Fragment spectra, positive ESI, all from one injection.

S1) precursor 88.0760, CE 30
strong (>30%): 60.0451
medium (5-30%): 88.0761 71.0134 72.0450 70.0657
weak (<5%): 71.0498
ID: Likely formula C4H9NO ([M+H]+, ion C4H10NO+). (p = 0.78). RT 754 s.
Ranked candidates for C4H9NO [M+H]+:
0.37 N-ethylacetamide, CCNC(C)=O
0.08 Butyramide, CCCC(N)=O
0.55 something else
Peak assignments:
m/z 60.0451 C2H6NO+
m/z 70.0657 C4H8N+
m/z 72.0450 C3H6NO+
m/z 88.0761 C4H10NO+ precursor

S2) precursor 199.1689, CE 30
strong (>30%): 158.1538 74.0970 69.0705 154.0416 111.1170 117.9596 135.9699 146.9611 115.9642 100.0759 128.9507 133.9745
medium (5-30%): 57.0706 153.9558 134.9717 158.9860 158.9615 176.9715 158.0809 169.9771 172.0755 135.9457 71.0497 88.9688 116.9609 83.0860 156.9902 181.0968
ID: Best ion formula, uncertain: C12H23O2+. Much of the strong signal is not assigned to this ion. The spectrum may be mixed. RT 755 s.

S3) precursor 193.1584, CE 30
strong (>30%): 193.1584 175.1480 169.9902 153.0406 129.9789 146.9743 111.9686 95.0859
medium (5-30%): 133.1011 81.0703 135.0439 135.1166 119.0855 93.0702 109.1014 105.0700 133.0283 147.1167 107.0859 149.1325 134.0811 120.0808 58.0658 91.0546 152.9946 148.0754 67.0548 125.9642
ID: Precursor loses H2O to 175.1480. Low-mass fragments fit 149.1325 C11H17+, 147.1167 C11H15+, 135.1166 C10H15+, 133.1011 C10H13+, 120.0808 C8H10N+, 119.0855 C9H11+, 109.1014 C8H13+, 107.0859 C8H11+, 105.0700 C8H9+, 95.0859 C7H11+, 93.0702 C7H9+, 91.0546 C7H7+, 81.0703 C6H9+, 67.0548 C5H7+. Commonly read as 120.0808 (phenylalanine immonium), though other structures fit. The spectrum may be mixed. RT 755 s.

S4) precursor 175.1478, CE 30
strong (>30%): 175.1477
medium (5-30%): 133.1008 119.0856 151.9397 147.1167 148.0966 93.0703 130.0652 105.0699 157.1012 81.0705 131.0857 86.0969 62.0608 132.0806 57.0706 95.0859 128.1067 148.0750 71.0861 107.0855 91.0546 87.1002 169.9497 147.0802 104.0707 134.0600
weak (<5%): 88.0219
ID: Precursor loses C2H4 to 147.1167, C3H6 to 133.1008, C4H8 to 119.0856, C5H8 to 107.0855. Low-mass fragments fit 147.1167 C11H15+, 131.0857 C10H11+, 119.0856 C9H11+, 107.0855 C8H11+, 105.0699 C8H9+, 95.0859 C7H11+, 93.0703 C7H9+, 91.0546 C7H7+, 81.0705 C6H9+, 71.0861 C5H11+. Commonly read as 91.0546 (benzyl or tropylium), though other structures fit. RT 755 s.

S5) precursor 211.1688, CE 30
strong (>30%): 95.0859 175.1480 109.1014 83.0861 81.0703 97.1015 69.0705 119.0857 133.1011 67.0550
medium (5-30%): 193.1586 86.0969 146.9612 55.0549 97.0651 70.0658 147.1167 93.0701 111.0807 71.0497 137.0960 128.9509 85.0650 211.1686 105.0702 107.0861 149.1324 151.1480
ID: Precursor loses H2O to 193.1586, 2 H2O to 175.1480, C2H4O2 to 151.1480. Low-mass fragments fit 151.1480 C11H19+, 149.1324 C11H17+, 137.0960 C9H13O+, 111.0807 C7H11O+, 109.1014 C8H13+, 107.0861 C8H11+, 97.1015 C7H13+, 97.0651 C6H9O+, 95.0859 C7H11+, 93.0701 C7H9+, 85.0650 C5H9O+, 83.0861 C6H11+, 81.0703 C6H9+, 71.0497 C4H7O+, 69.0705 C5H9+, 55.0549 C4H7+. RT 755 s.

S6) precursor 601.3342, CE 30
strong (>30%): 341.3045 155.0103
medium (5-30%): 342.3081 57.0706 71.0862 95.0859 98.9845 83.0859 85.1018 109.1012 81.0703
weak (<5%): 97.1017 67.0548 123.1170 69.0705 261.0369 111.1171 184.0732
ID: Likely the lipid LPI 18:0 (C27H53O12P, [M+H]+). (p = 0.73). RT 755 s.
Peak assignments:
m/z 57.0706 C4H9+
m/z 67.0548 C5H7+
m/z 71.0862 C5H11+
m/z 81.0703 C6H9+
m/z 83.0859 C6H11+
m/z 85.1018 C6H13+
m/z 95.0859 C7H11+
m/z 97.1017 C7H13+
m/z 98.9845 H4O4P+
m/z 109.1012 C8H13+
m/z 155.0103 C3H8O5P+
m/z 341.3045 C21H41O3+

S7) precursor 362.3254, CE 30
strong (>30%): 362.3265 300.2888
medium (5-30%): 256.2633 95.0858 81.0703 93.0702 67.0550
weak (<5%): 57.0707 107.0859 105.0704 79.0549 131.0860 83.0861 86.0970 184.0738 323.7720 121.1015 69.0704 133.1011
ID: Likely formula C20H43NO4 ([M+H]+, ion C20H44NO4+). (p = 0.79). RT 756 s.
Ranked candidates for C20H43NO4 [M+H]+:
0.36 CCCCCCCCCCCCN(CCOCCO)CCOCCO
0.64 something else
Peak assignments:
m/z 57.0707 C4H9+
m/z 67.0550 C5H7+
m/z 69.0704 C5H9+
m/z 79.0549 C6H7+
m/z 81.0703 C6H9+
m/z 83.0861 C6H11+
m/z 86.0970 C5H12N+
m/z 93.0702 C7H9+
m/z 95.0858 C7H11+
m/z 105.0704 C8H9+
m/z 107.0859 C8H11+
m/z 121.1015 C9H13+
m/z 131.0860 C10H11+
m/z 133.1011 C10H13+
m/z 256.2633 C16H34NO+
m/z 362.3265 C20H44NO4+ precursor

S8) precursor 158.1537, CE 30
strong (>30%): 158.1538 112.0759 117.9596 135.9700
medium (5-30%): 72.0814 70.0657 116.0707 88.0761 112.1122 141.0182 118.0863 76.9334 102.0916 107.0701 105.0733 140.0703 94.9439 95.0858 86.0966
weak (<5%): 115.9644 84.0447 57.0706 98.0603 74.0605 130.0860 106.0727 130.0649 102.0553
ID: Likely formula C9H19NO ([M+H]+, ion C9H20NO+). The spectrum may be mixed. RT 756 s.

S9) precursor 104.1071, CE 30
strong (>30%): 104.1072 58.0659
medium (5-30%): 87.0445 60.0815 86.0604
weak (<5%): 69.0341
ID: Likely Choline, C[N+](C)(C)CCO (C5H14NO, [M]+). A better scan would help confirm this. (p = 0.88) The spectrum may be mixed. RT 756 s.
Ranked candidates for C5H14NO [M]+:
0.88 Choline, C[N+](C)(C)CCO
0.12 something else
Peak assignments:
m/z 58.0659 C3H8N+ dimethyliminium
m/z 60.0815 C3H10N+ protonated trimethylamine
m/z 104.1072 C5H14NO+ precursor

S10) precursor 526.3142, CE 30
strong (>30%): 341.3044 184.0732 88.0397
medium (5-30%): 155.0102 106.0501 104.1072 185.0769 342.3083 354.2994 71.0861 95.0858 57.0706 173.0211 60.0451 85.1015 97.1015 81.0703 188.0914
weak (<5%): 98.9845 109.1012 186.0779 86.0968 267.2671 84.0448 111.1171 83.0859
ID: The ion is C24H49NO9P+. Class: Glycerophospholipids. (p = 1.00). RT 757 s.
Peak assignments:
m/z 57.0706 C4H9+
m/z 60.0451 C2H6NO+
m/z 71.0861 C5H11+
m/z 81.0703 C6H9+
m/z 85.1015 C6H13+
m/z 88.0397 C3H6NO2+
m/z 95.0858 C7H11+
m/z 97.1015 C7H13+
m/z 98.9845 H4O4P+
m/z 104.1072 C5H14NO+
m/z 106.0501 C3H8NO3+
m/z 109.1012 C8H13+
m/z 155.0102 C3H8O5P+
m/z 173.0211 C3H10O6P+
m/z 184.0732 C5H15NO4P+
m/z 188.0914 C8H14NO4+

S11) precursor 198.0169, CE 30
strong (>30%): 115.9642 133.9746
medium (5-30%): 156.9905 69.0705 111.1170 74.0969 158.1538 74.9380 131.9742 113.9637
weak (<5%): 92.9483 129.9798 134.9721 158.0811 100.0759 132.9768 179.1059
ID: Unknown. RT 757 s.

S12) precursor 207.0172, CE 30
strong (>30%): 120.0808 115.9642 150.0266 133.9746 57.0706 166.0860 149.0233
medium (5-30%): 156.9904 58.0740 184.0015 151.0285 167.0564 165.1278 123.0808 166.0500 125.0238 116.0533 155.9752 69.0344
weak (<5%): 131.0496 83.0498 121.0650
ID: Low-mass fragments fit 125.0238 C6H5O3+. RT 757 s.

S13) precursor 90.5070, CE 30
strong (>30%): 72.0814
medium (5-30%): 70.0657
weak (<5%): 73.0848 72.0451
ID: No confident match or formula. The spectrum may be mixed. RT 757 s.

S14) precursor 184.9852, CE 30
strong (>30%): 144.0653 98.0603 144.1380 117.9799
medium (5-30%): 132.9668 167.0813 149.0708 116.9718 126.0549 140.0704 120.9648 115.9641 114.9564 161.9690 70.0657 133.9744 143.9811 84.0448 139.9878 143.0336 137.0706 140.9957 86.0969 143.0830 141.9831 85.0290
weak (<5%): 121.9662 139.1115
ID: Reads as inorganic or metal-containing ion. (p = 0.80). RT 758 s.

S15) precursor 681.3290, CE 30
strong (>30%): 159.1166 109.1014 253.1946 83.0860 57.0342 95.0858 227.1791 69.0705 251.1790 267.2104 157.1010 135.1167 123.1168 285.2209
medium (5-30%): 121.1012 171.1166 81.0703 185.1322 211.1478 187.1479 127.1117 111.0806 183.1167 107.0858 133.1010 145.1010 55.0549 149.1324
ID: Low-mass fragments fit 171.1166 C13H15+, 159.1166 C12H15+, 157.1010 C12H13+, 149.1324 C11H17+, 145.1010 C11H13+, 135.1167 C10H15+, 133.1010 C10H13+, 127.1117 C8H15O+, 123.1168 C9H15+, 121.1012 C9H13+, 111.0806 C7H11O+, 109.1014 C8H13+, 107.0858 C8H11+, 95.0858 C7H11+, 83.0860 C6H11+, 81.0703 C6H9+, 69.0705 C5H9+. RT 758 s.

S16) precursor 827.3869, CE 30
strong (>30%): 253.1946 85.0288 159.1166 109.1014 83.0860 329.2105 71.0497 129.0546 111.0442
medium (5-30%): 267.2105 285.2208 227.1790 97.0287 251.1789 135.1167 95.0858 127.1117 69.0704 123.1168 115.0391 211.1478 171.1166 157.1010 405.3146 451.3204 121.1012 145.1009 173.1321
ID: Low-mass fragments fit 171.1166 C13H15+, 159.1166 C12H15+, 157.1010 C12H13+, 135.1167 C10H15+, 129.0546 C6H9O3+, 127.1117 C8H15O+, 123.1168 C9H15+, 121.1012 C9H13+, 115.0391 C5H7O3+, 111.0442 C6H7O2+, 109.1014 C8H13+, 97.0287 C5H5O2+, 95.0858 C7H11+, 85.0288 C4H5O2+, 83.0860 C6H11+, 71.0497 C4H7O+, 69.0704 C5H9+. RT 758 s.

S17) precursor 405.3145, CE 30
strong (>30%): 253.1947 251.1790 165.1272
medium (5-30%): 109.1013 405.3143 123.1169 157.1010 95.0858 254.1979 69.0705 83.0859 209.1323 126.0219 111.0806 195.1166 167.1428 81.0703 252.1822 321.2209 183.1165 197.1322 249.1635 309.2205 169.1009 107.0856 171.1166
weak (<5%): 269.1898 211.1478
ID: Best ion formula, uncertain: C29H41O+. (p = 0.59). RT 758 s.
Peak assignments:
m/z 69.0705 C5H9+
m/z 81.0703 C6H9+
m/z 83.0859 C6H11+
m/z 95.0858 C7H11+
m/z 107.0856 C8H11+
m/z 109.1013 C8H13+
m/z 111.0806 C7H11O+
m/z 123.1169 C9H15+
m/z 157.1010 C12H13+
m/z 165.1272 C11H17O+
m/z 167.1428 C11H19O+
m/z 169.1009 C13H13+
m/z 171.1166 C13H15+
m/z 183.1165 C14H15+
m/z 195.1166 C15H15+
m/z 197.1322 C15H17+
m/z 209.1323 C16H17+
m/z 211.1478 C16H19+
m/z 249.1635 C19H21+
m/z 251.1790 C19H23+
m/z 253.1947 C19H25+
m/z 269.1898 C19H25O+
m/z 321.2209 C23H29O+
m/z 405.3143 C29H41O+ precursor

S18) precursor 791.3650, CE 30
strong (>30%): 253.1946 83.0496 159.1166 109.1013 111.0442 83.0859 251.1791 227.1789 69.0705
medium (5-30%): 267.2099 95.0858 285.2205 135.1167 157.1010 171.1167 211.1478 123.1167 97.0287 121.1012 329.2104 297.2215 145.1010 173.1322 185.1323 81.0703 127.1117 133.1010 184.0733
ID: Low-mass fragments fit 173.1322 C13H17+, 171.1167 C13H15+, 159.1166 C12H15+, 157.1010 C12H13+, 145.1010 C11H13+, 135.1167 C10H15+, 133.1010 C10H13+, 127.1117 C8H15O+, 123.1167 C9H15+, 121.1012 C9H13+, 111.0442 C6H7O2+, 109.1013 C8H13+, 97.0287 C5H5O2+, 95.0858 C7H11+, 83.0859 C6H11+, 83.0496 C5H7O+, 81.0703 C6H9+, 69.0705 C5H9+. RT 758 s.

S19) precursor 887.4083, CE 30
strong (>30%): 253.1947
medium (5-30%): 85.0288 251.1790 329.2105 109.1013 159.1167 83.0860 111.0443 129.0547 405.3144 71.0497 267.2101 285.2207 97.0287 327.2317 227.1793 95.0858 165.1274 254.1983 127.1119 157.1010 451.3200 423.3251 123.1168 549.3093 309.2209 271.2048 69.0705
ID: Low-mass fragments fit 165.1274 C11H17O+, 159.1167 C12H15+, 157.1010 C12H13+, 129.0547 C6H9O3+, 127.1119 C8H15O+, 123.1168 C9H15+, 111.0443 C6H7O2+, 109.1013 C8H13+, 97.0287 C5H5O2+, 95.0858 C7H11+, 85.0288 C4H5O2+, 83.0860 C6H11+, 71.0497 C4H7O+, 69.0705 C5H9+. RT 759 s.

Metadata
Organism or sample type: Mus musculus
Instrument: Thermo Q Exactive Orbitrap
Treatment: sham surgery
Strain: C57BL/6
Material: kidney
Time: day 21 after surgery
Method: positive mode
Dataset: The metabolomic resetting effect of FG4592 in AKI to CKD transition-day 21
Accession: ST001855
